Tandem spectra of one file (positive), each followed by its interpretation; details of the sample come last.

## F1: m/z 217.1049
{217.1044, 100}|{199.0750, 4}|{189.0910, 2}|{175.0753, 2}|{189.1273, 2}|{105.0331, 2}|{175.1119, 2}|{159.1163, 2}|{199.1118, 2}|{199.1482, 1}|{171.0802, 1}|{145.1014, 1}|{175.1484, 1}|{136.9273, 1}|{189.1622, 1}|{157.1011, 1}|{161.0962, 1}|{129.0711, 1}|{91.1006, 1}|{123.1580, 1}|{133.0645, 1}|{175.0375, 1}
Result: By mass alone: 159.1163 C12H15+, 157.1011 C12H13+, 145.1014 C11H13+. Retention time: 1.3 min.

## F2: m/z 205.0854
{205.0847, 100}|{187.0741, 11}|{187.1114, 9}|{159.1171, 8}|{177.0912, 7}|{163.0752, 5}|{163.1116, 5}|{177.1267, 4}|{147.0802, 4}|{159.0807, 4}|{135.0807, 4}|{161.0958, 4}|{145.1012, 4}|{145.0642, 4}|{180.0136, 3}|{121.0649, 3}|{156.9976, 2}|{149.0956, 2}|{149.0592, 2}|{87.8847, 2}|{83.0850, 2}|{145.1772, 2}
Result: Ion formula probably C12H13O3+. Estimated probability 0.80. Retention time: 1.3 min.
Fragment ions: m/z 121.0649 C8H9O+ loss of C4H4O2; m/z 135.0807 C9H11O+ loss of C3H2O2; m/z 145.0642 C10H9O+ loss of C2H4O2; m/z 147.0802 C10H11O+ loss of C2H2O2; m/z 149.0592 C9H9O2+ loss of C3H4O; m/z 149.0956 C10H13O+ loss of C2O2; m/z 159.0807 C11H11O+ loss of CH2O2; m/z 161.0958 C11H13O+ loss of CO2; m/z 163.0752 C10H11O2+ loss of C2H2O; m/z 177.0912 C11H13O2+ loss of CO; m/z 187.0741 C12H11O2+ loss of H2O; m/z 205.0847 precursor

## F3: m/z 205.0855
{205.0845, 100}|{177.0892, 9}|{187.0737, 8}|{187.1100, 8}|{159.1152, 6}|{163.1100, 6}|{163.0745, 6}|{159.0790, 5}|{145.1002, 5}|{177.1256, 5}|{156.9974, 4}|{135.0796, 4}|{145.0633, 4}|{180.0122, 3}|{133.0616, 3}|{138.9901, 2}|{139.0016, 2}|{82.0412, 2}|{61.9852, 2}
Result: Ion formula probably C12H13O3+. Estimated probability 0.80. Retention time: 2.1 min.
Fragment ions: m/z 135.0796 C9H11O+ loss of C3H2O2; m/z 145.0633 C10H9O+ loss of C2H4O2; m/z 159.0790 C11H11O+ loss of CH2O2; m/z 163.0745 C10H11O2+ loss of C2H2O; m/z 177.0892 C11H13O2+ loss of CO; m/z 187.0737 C12H11O2+ loss of H2O; m/z 205.0845 precursor

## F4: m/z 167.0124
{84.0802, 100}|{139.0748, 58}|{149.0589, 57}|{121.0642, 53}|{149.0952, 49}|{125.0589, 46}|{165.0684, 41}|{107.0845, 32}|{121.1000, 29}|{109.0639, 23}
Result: Unknown. Retention time: 3.1 min.

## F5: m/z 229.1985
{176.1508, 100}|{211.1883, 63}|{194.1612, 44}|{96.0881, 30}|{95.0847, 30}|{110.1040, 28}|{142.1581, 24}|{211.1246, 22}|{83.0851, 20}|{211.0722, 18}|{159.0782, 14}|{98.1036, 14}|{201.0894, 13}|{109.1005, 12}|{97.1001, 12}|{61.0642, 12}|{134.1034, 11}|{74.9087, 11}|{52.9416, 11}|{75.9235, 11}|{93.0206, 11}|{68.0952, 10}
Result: The ion is C13H26NO2+. The selected precursor is its M+1 isotope peak. Retention time: 7.2 min.

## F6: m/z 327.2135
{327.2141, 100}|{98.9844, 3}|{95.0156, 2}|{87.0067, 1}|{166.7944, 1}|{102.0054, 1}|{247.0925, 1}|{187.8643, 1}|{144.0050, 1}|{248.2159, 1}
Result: Ion formula probably C18H31O5+. Another ion of the same compound would help confirm this. Retention time: 8.4 min.

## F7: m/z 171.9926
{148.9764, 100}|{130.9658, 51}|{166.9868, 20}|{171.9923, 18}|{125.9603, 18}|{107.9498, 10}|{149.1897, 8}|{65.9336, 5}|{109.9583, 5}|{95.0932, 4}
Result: Reads as inorganic or metal-containing ion. Estimated probability 0.80. Retention time: 15.0 min.

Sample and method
Acquired on: LTQ Orbitrap Elite
Run type: blank
Dataset: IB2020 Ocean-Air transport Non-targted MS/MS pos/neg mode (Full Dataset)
